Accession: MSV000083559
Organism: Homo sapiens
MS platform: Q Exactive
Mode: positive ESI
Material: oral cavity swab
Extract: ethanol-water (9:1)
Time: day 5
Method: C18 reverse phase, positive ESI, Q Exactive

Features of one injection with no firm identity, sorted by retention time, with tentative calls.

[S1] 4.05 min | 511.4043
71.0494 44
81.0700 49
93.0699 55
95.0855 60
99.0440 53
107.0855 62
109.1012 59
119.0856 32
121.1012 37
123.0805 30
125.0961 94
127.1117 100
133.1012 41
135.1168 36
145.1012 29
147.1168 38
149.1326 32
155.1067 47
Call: By mass alone: 155.1067 C9H15O2+, 127.1117 C8H15O+, 109.1012 C8H13+, 107.0855 C8H11+, 99.0440 C5H7O2+, 95.0855 C7H11+, 93.0699 C7H9+, 81.0700 C6H9+. No confident formula. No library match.

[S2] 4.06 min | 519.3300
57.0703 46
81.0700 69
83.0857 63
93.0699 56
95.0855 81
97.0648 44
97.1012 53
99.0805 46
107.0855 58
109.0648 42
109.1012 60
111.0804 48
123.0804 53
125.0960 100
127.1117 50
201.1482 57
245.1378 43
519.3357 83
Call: By mass alone: 127.1117 C8H15O+, 109.1012 C8H13+, 107.0855 C8H11+, 97.1012 C7H13+, 95.0855 C7H11+, 93.0699 C7H9+, 83.0857 C6H11+, 81.0700 C6H9+. Ranked ion formulas (unconfirmed): C30H47O7+ 0.46. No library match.

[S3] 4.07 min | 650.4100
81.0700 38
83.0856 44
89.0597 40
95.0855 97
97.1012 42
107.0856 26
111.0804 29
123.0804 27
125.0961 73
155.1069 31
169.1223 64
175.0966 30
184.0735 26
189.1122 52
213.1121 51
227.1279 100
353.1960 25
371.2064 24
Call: Ion formula probably C32H60NO12+. Confidence 0.60.
Possible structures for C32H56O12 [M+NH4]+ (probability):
COC1CC(C)OC(OC2C(C)CC(C)(O)C(=O)C(C)C(OC(C)=O)C(C)C(C(C)C(C)O)OC(=O)C(C)C(O)C2C)C1O (14%)
2,3-bis(acetylperoxy)propyl 3,8-diacetyloxyhenicosanoate, CCCCCCCCCCCCCC(CCCCC(CC(=O)OCC(COOC(C)=O)OOC(C)=O)OC(C)=O)OC(C)=O (7%)
not listed (79%)

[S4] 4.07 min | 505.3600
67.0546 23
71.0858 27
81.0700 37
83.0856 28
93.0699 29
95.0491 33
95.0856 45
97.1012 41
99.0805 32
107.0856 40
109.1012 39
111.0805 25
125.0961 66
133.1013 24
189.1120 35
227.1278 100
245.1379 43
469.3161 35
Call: By mass alone: 109.1012 C8H13+, 107.0856 C8H11+, 99.0805 C6H11O+, 97.1012 C7H13+, 95.0856 C7H11+, 95.0491 C6H7O+, 93.0699 C7H9+, 81.0700 C6H9+. No confident formula. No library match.

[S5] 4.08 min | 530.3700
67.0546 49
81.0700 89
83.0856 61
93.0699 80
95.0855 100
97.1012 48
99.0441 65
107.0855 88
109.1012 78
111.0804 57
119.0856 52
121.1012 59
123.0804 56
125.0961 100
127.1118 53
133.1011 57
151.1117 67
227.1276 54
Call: Peaks explained: 107.0855 C8H11+, 95.0855 C7H11+, 93.0699 C7H9+, 81.0700 C6H9+. C28H52NO8+; most likely C28H48O8 as [M+NH4]+. No structure assigned. Confidence 0.74.

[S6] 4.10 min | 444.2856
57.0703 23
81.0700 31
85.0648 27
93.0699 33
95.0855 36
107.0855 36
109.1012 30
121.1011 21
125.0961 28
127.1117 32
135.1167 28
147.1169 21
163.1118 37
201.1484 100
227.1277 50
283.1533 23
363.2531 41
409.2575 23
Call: By mass alone: 163.1118 C11H15O+, 135.1167 C10H15+, 109.1012 C8H13+, 107.0855 C8H11+, 95.0855 C7H11+, 93.0699 C7H9+, 85.0648 C5H9O+, 81.0700 C6H9+. Ranked ion formulas (unconfirmed): C25H38N3O4+ 0.36. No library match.

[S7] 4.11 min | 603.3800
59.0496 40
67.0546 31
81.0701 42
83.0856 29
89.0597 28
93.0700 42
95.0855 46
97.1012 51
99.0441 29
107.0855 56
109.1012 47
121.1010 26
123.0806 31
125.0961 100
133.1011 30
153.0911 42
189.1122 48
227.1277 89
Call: By mass alone: 109.1012 C8H13+, 107.0855 C8H11+, 97.1012 C7H13+, 95.0855 C7H11+, 93.0700 C7H9+, 81.0701 C6H9+, 67.0546 C5H7+, 59.0496 C3H7O+. Ranked ion formulas (unconfirmed): C35H56O6P+ 0.47. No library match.

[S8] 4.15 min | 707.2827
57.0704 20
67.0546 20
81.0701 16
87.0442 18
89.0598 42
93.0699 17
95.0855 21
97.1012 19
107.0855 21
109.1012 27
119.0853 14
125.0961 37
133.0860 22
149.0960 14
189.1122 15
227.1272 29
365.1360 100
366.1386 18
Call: By mass alone: 109.1012 C8H13+, 107.0855 C8H11+, 97.1012 C7H13+, 95.0855 C7H11+, 89.0598 C4H9O2+, 87.0442 C4H7O2+, 67.0546 C5H7+, 57.0704 C4H9+. Possible markers: 89.0598 (polyethylene glycol unit). No confident formula. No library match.

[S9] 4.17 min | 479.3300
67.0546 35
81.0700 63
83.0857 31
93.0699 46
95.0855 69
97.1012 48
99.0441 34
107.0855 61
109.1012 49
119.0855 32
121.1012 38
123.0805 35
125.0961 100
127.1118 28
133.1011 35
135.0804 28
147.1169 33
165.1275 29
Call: By mass alone: 109.1012 C8H13+, 107.0855 C8H11+, 99.0441 C5H7O2+, 97.1012 C7H13+, 95.0855 C7H11+, 93.0699 C7H9+, 81.0700 C6H9+, 67.0546 C5H7+. Ranked ion formulas (unconfirmed): C27H47N2O3S+ 0.43; C35H43O+ 0.43. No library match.

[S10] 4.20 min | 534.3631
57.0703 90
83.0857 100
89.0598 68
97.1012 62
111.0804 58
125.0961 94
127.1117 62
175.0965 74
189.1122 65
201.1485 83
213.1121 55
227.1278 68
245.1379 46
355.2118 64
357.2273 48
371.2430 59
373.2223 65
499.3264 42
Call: Losses from the precursor: H2O + NH3 to 499.3264. Main product ions: 201.1485 C11H21O3+, 83.0857 C6H11+, 57.0703 C4H9+. Ion formula probably C27H52NO9+.

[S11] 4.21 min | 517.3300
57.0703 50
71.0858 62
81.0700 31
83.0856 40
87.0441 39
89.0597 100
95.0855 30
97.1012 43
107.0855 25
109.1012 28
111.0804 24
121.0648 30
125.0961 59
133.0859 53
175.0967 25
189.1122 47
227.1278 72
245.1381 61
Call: By mass alone: 121.0648 C8H9O+, 97.1012 C7H13+, 89.0597 C4H9O2+, 87.0441 C4H7O2+, 83.0856 C6H11+, 81.0700 C6H9+, 71.0858 C5H11+, 57.0703 C4H9+. Possible markers: 89.0597 (polyethylene glycol unit). Ranked ion formulas (unconfirmed): C26H49N2O6S+ 0.20. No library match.

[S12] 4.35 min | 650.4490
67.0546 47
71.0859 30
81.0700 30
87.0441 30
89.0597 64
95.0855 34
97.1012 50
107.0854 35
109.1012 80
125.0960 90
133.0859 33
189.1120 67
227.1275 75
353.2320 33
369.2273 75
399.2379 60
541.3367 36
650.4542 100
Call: By mass alone: 109.1012 C8H13+, 107.0854 C8H11+, 97.1012 C7H13+, 95.0855 C7H11+, 89.0597 C4H9O2+, 87.0441 C4H7O2+, 71.0859 C5H11+, 67.0546 C5H7+. Possible markers: 89.0597 (polyethylene glycol unit). No confident formula. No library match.

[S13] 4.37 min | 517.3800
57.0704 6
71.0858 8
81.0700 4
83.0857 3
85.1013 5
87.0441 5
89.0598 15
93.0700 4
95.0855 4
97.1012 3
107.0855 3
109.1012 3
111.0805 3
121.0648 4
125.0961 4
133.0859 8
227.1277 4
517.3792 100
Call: By mass alone: 95.0855 C7H11+, 93.0700 C7H9+, 89.0598 C4H9O2+, 87.0441 C4H7O2+, 85.1013 C6H13+, 81.0700 C6H9+, 71.0858 C5H11+, 57.0704 C4H9+. Possible markers: 89.0598 (polyethylene glycol unit). No confident formula. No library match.

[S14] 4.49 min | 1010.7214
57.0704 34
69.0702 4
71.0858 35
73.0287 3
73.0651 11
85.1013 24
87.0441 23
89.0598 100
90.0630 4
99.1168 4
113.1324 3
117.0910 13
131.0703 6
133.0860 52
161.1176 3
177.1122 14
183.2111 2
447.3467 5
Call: Peaks explained: 177.1122 C8H17O4+, 89.0598 C4H9O2+, 87.0441 C4H7O2+, 85.1013 C6H13+, 71.0858 C5H11+, 57.0704 C4H9+. C49H104NO19+; most likely C49H100O19 as [M+NH4]+. No structure assigned. Confidence 0.84.
Possible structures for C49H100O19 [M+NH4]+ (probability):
CCCCCCCCCCCCCOCCOCCOCCOCCOCCOCCOCCOCCOCCOCCOCCOCCOCCOCCOCCOCCOCCOCCO (18%)
CC(C)CCCCCCCCCCOCCOCCOCCOCCOCCOCCOCCOCCOCCOCCOCCOCCOCCOCCOCCOCCOCCOCCO (5%)
not listed (77%)

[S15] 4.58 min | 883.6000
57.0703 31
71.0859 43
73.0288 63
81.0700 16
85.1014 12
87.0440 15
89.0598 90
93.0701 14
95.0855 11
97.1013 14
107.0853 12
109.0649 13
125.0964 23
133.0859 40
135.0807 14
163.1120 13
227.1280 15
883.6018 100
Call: Ion formula probably C43H88NaO16+. Another ion of the same compound would help confirm this. Confidence 0.73.
